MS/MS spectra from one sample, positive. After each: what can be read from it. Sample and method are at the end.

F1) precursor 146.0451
strong (>30%): 128.0346 [C5H6NO3+ (loss of H2O)] 100.0399 [C4H6NO2+ (loss of CH2O2)] 84.0815
medium (5-30%): 130.0867 130.0502 128.9511 123.9649 118.9677 100.9489 89.0604 84.0451 [C4H6NO+ (loss of CH2O3)] 82.9386 82.0295 [C4H4NO+ (loss of CH2O2 + H2O)] 72.0816 72.0452 [C3H6NO+ (loss of C2H2O3)]
weak (<5%): 146.0455 [C5H8NO4+ precursor] 129.1390 112.1125 103.0758 101.0601 101.0240 [C4H5O3+ (loss of CH3NO)] 87.0446 [C4H7O2+ (loss of CHNO2)] 71.0500 64.9282 57.0708 56.0504 55.0188
Annotation?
Ion C5H8NO4+, likely [M+H]+ of C5H7NO4; structure open. Eluted at 67 s.

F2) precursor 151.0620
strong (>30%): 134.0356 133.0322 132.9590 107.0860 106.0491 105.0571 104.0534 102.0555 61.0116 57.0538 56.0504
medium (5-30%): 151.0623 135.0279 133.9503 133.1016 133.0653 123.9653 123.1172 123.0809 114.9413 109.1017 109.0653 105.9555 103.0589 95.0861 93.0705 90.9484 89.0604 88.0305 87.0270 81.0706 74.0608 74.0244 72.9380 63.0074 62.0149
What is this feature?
The ion is C5H12NO2S+. The selected precursor is its M+1 isotope peak. Eluted at 68 s.

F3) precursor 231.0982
strong (>30%): 196.0609 [C9H10NO4+ (loss of H2O + NH3)] 171.0767 [C7H11N2O3+ (loss of C2H4O2)] 116.0710 [C5H10NO2+ (loss of C4H5NO3)]
medium (5-30%): 231.0979 [C9H15N2O5+ precursor] 213.0874 [C9H13N2O4+ (loss of H2O)] 88.0400 [C3H6NO2+ (loss of C6H9NO3)] 70.0660 [C4H8N+ (loss of C5H7NO5)]
weak (<5%): 214.0714 [C9H12NO5+ (loss of NH3)] 213.9227 203.9942 195.0770 [C9H11N2O3+ (loss of 2 H2O)] 185.0928 168.0657 [C8H10NO3+ (loss of CH5NO2)] 125.0713 [C6H9N2O+ (loss of C3H6O4)] 112.0287 101.0239 57.0709
Identity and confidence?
[M+H]+ of C9H14N2O5; probably Aspartyl-proline, NC(CC(=O)O)C(=O)N1CCCC1C(=O)O or a near isomer. Class: Carboxylic acids and derivatives. Eluted at 66 s.
Chance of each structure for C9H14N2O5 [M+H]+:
  Aspartyl-proline, NC(CC(=O)O)C(=O)N1CCCC1C(=O)O: 0.71
  not listed: 0.29

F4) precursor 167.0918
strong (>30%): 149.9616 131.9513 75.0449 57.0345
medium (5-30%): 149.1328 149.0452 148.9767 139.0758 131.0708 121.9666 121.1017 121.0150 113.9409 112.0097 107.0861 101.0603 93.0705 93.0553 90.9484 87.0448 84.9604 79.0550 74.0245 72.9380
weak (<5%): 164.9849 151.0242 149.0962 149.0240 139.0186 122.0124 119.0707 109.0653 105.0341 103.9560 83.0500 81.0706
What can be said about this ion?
Ion C6H15O5+, likely [M+H]+ of C6H14O5; structure open. Some main peaks are unassigned, so the spectrum may be mixed. Eluted at 67 s.

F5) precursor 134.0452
strong (>30%): 88.9531 88.0400 [C3H6NO2+ (loss of CH2O2)] 74.0245 [C2H4NO2+ (loss of C2H4O2)]
medium (5-30%): 134.0452 [C4H8NO4+ precursor] 116.9478 116.0347 [C4H6NO3+ (loss of H2O)] 115.9646 107.0861 107.0497 105.9557 98.9760 97.0083 95.0498 90.9484 87.9454 79.0550 74.9384 73.0657 72.9583 70.9427 55.9354 54.9479 53.9401
weak (<5%): 125.0028 123.9661 123.0237 116.9862 106.9927 106.9636 105.0707 105.0452 78.9978 74.9537 72.9380 70.0296 69.9348
What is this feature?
Likely Aspartic acid, NC(CC(=O)O)C(=O)O (C4H7NO4, [M+H]+). Eluted at 65 s.
Chance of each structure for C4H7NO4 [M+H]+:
  Aspartic acid, NC(CC(=O)O)C(=O)O: 0.79
  not listed: 0.21

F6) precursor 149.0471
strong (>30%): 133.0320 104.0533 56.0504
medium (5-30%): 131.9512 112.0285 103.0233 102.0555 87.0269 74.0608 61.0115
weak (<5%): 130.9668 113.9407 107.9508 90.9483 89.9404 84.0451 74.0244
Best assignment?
Low-mass fragments fit 74.0608 C3H8NO+, 56.0504 C3H6N+. No confident formula. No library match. Eluted at 70 s.

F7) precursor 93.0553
strong (>30%): 75.0269 57.0345 [C3H5O+ (loss of 2 H2O)]
medium (5-30%): 91.0549 84.0157 75.0449 [C3H7O2+ (loss of H2O)] 75.0105 56.9658
weak (<5%): 74.9384 62.9906
Which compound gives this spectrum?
Tentative composition C3H9O3+. May be an in-source fragment. Eluted at 68 s.

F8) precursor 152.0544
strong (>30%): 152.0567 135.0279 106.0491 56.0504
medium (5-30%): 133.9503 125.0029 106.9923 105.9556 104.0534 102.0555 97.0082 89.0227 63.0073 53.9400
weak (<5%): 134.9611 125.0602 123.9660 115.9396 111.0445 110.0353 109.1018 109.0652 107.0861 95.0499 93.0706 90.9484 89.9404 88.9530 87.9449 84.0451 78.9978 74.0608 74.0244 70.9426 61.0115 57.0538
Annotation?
Losses from the precursor: NH3 to 135.0279, CH2O2 to 106.0491. Low-mass fragments fit 102.0555 C4H8NO2+, 89.0227 C3H5O3+, 74.0608 C3H8NO+. No confident formula. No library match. Eluted at 69 s.

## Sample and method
Source: Mus musculus
MS platform: Q-Exactive
Study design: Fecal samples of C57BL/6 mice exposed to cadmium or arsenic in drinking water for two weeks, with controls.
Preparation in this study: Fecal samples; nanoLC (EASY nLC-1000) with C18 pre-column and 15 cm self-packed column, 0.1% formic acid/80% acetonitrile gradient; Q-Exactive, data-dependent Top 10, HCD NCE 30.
Method: nanoLC Q-Exactive positive DDA
Time: 2 weeks exposure
Material: feces
Medium: drinking water
Strain: C57BL/6
Dataset: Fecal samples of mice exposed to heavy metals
